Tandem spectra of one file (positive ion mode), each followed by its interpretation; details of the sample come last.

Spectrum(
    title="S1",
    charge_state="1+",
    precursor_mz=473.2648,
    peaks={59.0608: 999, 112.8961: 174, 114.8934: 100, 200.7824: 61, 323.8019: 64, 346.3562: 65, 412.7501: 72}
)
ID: Candidate ion formulas, none certain: C26H37N2O6+ (36% of fragment height). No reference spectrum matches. Retention time: 4.4 min. Collision energy 35.

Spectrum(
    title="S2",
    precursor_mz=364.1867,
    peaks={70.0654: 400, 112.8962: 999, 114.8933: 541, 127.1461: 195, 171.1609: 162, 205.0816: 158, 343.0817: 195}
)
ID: No formula scored well. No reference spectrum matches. Retention time: 3.2 min. Collision energy 35.

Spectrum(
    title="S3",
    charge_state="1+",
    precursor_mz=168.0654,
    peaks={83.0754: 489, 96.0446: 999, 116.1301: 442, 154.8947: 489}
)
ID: C8H10NO3+; most likely C8H9NO3 as [M+H]+. No structure assigned. Much of the strong signal is not assigned to this ion. Retention time: 3.0 min. Collision energy 35.

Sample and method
Organism: Vibrio cholerae
Mass spectrometer: Thermo Fusion Orbitrap
This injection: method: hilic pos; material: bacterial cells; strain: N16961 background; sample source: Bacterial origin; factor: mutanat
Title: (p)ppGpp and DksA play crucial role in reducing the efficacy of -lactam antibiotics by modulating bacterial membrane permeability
